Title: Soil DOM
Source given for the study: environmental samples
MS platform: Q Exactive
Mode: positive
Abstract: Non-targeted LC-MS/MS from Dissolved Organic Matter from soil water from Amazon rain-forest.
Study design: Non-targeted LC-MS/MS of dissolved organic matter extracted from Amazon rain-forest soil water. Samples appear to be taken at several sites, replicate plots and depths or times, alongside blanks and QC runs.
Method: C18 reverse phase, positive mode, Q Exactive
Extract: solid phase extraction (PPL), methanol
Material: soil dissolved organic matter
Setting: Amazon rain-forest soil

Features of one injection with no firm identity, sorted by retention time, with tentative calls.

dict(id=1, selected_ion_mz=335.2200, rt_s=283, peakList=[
    (80.0542,17.0),
    (87.0438,7.8,"C4H7O2+"),
    (89.0594,100.0),
    (97.1038,2.1),
    (102.0671,10.3),
    (123.0801,2.3),
    (124.0801,4.4),
    (133.0853,59.2),
    (177.0889,2.1),
    (177.1112,16.6),
    (187.0751,2.3),
    (201.0902,2.2),
    (203.0700,2.1),
    (215.0688,2.2),
    (215.1062,2.4),
    (221.1379,2.8),
    (252.9841,2.1),
    (257.1171,2.3),
    (261.0733,2.2),
    (271.1328,3.4),
    (275.0567,2.6),
    (275.0927,2.8),
    (275.1269,2.9),
    (283.1759,3.0),
    (303.0475,2.2),
    (317.1373,4.5)
])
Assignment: Ion C20H31O4+, likely [M+H]+ of C20H30O4; structure open.
Ranked candidates for C20H30O4 [M+H]+: Prostaglandin J2, CCCCCC(O)C=CC1C(=O)C=CC1CC=CCCCC(=O)O (27%); something else (73%)

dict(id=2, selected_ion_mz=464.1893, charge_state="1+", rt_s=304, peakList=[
    (91.9136,2.2),
    (334.1654,3.1),
    (362.1581,97.9,"C19H24NO6+"),
    (432.1616,24.8,"C20H27NNaO8+ (CH4O lost)"),
    (464.1889,100.0,"precursor")
])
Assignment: Ion formula probably C21H31NNaO9+. Another ion of the same compound would help confirm this.

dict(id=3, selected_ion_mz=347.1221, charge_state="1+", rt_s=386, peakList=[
    (85.0940,1.0),
    (97.9331,1.0),
    (145.8293,1.0),
    (161.0946,1.3),
    (176.7849,1.2),
    (227.1049,2.1,"C15H15O2+"),
    (245.1151,1.1),
    (255.0997,1.4),
    (255.1357,1.3),
    (259.1065,17.1,"C14H15N2O3+ (C3H4O3 lost)"),
    (269.0802,1.2),
    (269.1171,1.9),
    (272.0762,2.1),
    (273.1101,1.3),
    (283.1649,1.7),
    (287.1010,28.2,"C15H15N2O4+ (C2H4O2 lost)"),
    (287.1286,1.6),
    (297.1099,1.4),
    (301.1394,1.2),
    (315.0956,48.0,"C16H15N2O5+ (CH4O lost)"),
    (329.1369,2.3),
    (329.1725,3.5),
    (347.1207,100.0,"precursor")
])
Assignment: Ion C17H19N2O6+, likely [M+H]+ of C17H18N2O6; structure open.

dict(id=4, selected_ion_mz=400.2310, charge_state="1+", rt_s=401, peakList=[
    (95.0851,2.6),
    (161.0957,2.2),
    (189.0893,2.9),
    (203.1062,2.6),
    (203.1425,9.0,"C14H19O+"),
    (205.0856,2.2),
    (213.1267,14.5,"C15H17O+"),
    (217.1217,2.9),
    (221.0798,8.5),
    (227.1061,2.4),
    (231.1013,2.7),
    (231.1367,14.6),
    (235.0948,2.3),
    (241.1217,3.2),
    (245.1169,2.7),
    (249.1102,2.5),
    (249.1472,7.8,"C15H21O3+"),
    (259.1317,5.8),
    (263.1258,2.0),
    (273.1133,4.3),
    (273.1476,11.6,"C17H21O3+"),
    (287.1278,2.9),
    (291.1238,5.0),
    (291.1573,100.0,"C17H23O4+"),
    (305.1366,6.2,"C17H21O5+ (C3H13NO2 lost)"),
    (319.1532,2.2),
    (323.1469,2.0),
    (329.1742,2.2),
    (333.1304,5.9),
    (337.1635,2.9),
    (347.1465,2.9),
    (347.1844,14.5,"C20H27O5+ (2 H2O + NH3 lost)"),
    (351.1428,5.7),
    (365.1559,7.4),
    (365.1947,23.2,"C20H29O6+ (H2O + NH3 lost)"),
    (400.2313,6.1,"precursor")
])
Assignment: Ion formula probably C20H34NO7+.

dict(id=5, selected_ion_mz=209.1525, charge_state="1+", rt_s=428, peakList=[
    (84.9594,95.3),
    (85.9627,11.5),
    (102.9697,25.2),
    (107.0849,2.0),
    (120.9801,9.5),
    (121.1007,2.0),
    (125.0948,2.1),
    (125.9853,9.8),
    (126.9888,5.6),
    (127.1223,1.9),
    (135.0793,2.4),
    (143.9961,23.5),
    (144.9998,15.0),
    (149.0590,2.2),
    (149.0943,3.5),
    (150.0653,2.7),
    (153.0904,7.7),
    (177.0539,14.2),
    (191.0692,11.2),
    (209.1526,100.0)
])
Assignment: Ion formula probably C13H21O2+. Another ion of the same compound would help confirm this. Some main peaks are unassigned, so the spectrum may be mixed.

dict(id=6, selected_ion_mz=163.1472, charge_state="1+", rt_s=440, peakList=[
    (79.0538,15.4,"C6H7+ (C6H12 lost)"),
    (81.0697,23.1,"C6H9+ (C6H10 lost)"),
    (83.0852,3.3),
    (93.0696,23.6,"C7H9+ (C5H10 lost)"),
    (95.0851,33.1,"C7H11+ (C5H8 lost)"),
    (105.0331,95.5),
    (107.0850,44.8,"C8H11+ (C4H8 lost)"),
    (109.1006,2.0),
    (117.0695,2.7),
    (121.1005,45.5,"C9H13+ (C3H6 lost)"),
    (135.0796,3.7),
    (135.1159,10.0,"C10H15+ (C2H4 lost)"),
    (139.9816,3.5),
    (140.0289,15.1),
    (145.0648,2.6),
    (163.1474,100.0,"precursor")
])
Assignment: Ion formula C12H19+; adduct and structure open. Possibly formed in the source.

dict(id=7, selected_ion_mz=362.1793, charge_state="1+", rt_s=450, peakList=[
    (83.0489,4.4,"C5H7O+"),
    (111.0435,7.8,"C6H7O2+"),
    (155.0696,52.7,"C8H11O3+"),
    (173.0801,39.6,"C8H13O4+"),
    (217.1062,23.5,"C10H17O5+"),
    (345.1530,100.0,"C16H25O8+ (NH3 lost)")
])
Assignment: Tentatively 1,4,11,14-tetraoxacycloicosane-5,10,15,20-tetrone, O=C1CCCCC(=O)OCCOC(=O)CCCCC(=O)OCCO1 (C16H24O8, [M+NH4]+).
Ranked candidates for C16H24O8 [M+NH4]+: 1,4,11,14-tetraoxacycloicosane-5,10,15,20-tetrone, O=C1CCCCC(=O)OCCOC(=O)CCCCC(=O)OCCO1 (54%); 1,6,11,16-tetraoxacycloicosane-2,5,12,15-tetrone, O=C1CCC(=O)OCCCCOC(=O)CCC(=O)OCCCCO1 (3%); something else (43%)

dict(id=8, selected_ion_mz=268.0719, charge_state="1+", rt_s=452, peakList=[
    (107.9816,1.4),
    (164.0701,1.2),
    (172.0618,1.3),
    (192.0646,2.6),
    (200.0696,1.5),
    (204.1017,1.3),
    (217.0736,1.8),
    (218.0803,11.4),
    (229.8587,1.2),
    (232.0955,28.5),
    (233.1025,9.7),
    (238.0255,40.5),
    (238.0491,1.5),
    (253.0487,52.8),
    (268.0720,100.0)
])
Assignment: Likely calcium adduct ion: CaC10H16N2O4+.

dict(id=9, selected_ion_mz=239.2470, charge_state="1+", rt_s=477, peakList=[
    (83.0853,0.5),
    (101.1068,1.7,"C5H13N2+"),
    (130.1584,2.0,"C8H20N+"),
    (157.1692,21.7,"C9H21N2+ (C6H10 lost)"),
    (198.1842,12.1),
    (239.2470,100.0,"precursor")
])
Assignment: Ion C15H31N2+, likely [M+H]+ of C15H30N2; structure open.
Ranked candidates for C15H30N2 [M+H]+: 1-cyclohexyl-4-pentylpiperazine, CCCCCN1CCN(C2CCCCC2)CC1 (14%); something else (86%)

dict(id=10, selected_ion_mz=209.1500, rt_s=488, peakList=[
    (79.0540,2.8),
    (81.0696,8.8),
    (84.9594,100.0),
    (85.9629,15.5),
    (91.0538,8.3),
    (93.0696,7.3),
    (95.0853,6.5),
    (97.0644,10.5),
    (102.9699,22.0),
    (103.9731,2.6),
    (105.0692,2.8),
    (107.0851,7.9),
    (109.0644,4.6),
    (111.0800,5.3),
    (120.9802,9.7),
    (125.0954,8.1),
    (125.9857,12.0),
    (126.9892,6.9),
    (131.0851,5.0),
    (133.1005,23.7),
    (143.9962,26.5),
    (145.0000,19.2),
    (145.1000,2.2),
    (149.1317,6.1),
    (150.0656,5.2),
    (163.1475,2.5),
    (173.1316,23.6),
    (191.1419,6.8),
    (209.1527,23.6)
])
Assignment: Ion formula probably C13H21O2+. Some main peaks are unassigned, so the spectrum may be mixed.

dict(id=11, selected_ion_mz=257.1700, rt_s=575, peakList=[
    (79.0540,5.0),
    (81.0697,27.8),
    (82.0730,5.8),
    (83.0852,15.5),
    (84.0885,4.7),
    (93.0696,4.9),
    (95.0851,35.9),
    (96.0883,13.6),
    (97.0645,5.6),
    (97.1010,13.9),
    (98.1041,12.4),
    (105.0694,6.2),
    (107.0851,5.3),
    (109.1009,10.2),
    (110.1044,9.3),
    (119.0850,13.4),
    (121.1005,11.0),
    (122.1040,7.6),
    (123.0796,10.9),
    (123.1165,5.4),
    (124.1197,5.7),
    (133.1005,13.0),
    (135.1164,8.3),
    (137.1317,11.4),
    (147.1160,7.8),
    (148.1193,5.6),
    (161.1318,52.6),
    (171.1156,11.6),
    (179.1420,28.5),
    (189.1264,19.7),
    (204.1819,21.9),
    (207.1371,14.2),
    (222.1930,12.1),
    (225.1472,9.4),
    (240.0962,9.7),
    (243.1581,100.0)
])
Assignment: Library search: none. No confident formula. Low-mass fragments fit 81.0697 C6H9+.

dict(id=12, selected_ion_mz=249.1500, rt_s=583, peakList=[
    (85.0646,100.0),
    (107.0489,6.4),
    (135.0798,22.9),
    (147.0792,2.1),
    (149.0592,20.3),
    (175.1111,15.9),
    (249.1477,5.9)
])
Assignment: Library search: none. No confident formula. Low-mass fragments fit 107.0489 C7H7O+, 85.0646 C5H9O+.

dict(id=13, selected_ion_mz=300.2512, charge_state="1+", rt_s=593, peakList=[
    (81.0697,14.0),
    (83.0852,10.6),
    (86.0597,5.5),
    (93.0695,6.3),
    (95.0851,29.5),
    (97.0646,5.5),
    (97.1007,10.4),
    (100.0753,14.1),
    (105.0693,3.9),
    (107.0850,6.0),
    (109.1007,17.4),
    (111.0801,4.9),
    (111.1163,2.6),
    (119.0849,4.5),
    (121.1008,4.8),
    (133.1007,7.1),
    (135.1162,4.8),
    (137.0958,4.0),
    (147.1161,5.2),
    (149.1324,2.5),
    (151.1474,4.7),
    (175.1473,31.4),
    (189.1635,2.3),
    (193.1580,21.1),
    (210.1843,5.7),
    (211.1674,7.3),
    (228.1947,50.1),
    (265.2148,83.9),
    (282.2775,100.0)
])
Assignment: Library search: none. No confident formula. Losses from the precursor: H2O + NH3 to 265.2148. Low-mass fragments fit 109.1007 C8H13+, 100.0753 C5H10NO+, 97.1007 C7H13+, 97.0646 C6H9O+, 95.0851 C7H11+, 93.0695 C7H9+, 86.0597 C4H8NO+, 83.0852 C6H11+, 81.0697 C6H9+.

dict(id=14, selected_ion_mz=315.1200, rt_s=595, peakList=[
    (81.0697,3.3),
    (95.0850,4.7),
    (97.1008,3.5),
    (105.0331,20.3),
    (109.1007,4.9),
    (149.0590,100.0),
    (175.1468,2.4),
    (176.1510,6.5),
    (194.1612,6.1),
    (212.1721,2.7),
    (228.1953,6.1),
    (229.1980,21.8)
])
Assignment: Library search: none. Formula candidates: C18H19O5+ (score 0.20, explains 60%).

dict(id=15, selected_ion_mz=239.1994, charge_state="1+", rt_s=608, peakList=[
    (79.0538,10.3,"C6H7+"),
    (81.0697,71.2,"C6H9+"),
    (83.0854,51.3,"C6H11+"),
    (85.0644,35.4,"C5H9O+"),
    (89.0592,8.6),
    (91.0535,7.7,"C7H7+"),
    (93.0694,21.4,"C7H9+"),
    (95.0851,87.4,"C7H11+"),
    (97.0643,11.1,"C6H9O+"),
    (97.1008,65.2,"C7H13+"),
    (105.0694,21.7,"C8H9+"),
    (107.0849,28.0,"C8H11+"),
    (109.1009,49.1,"C8H13+"),
    (111.0800,7.0,"C7H11O+"),
    (111.1163,32.9,"C8H15+"),
    (119.0846,31.4,"C9H11+"),
    (121.1004,55.3,"C9H13+"),
    (123.0801,8.1,"C8H11O+"),
    (123.1162,31.1,"C9H15+"),
    (125.0956,20.6,"C8H13O+"),
    (133.1007,56.2),
    (135.1160,26.9,"C10H15+"),
    (137.0952,7.1,"C9H13O+"),
    (137.1321,27.1,"C10H17+"),
    (139.1113,10.9,"C9H15O+"),
    (147.1163,39.5),
    (149.1318,8.6,"C11H17+ (C4H10O2 lost)"),
    (151.1107,21.9,"C10H15O+ (C5H12O lost)"),
    (157.1693,100.0),
    (161.1316,20.9,"C12H17+ (C3H10O2 lost)"),
    (165.1268,19.8,"C11H17O+ (C4H10O lost)"),
    (177.1632,7.0,"C13H21+ (C2H6O2 lost)"),
    (179.1788,12.2,"C13H23+ (C2H4O2 lost)"),
    (203.1787,87.6,"C15H23+ (2 H2O lost)"),
    (221.1885,54.4,"C15H25O+ (H2O lost)"),
    (239.1986,30.4,"precursor")
])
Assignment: Ion C15H27O2+, likely [M+H]+ of C15H26O2; structure open.

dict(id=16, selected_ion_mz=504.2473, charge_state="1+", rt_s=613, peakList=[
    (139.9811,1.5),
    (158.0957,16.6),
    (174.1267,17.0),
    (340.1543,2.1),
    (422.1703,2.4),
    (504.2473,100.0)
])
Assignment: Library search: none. Formula candidates: C29H34N3O5+ (score 0.27, explains 90%). Low-mass fragments fit 174.1267 C12H16N+, 158.0957 C11H12N+.
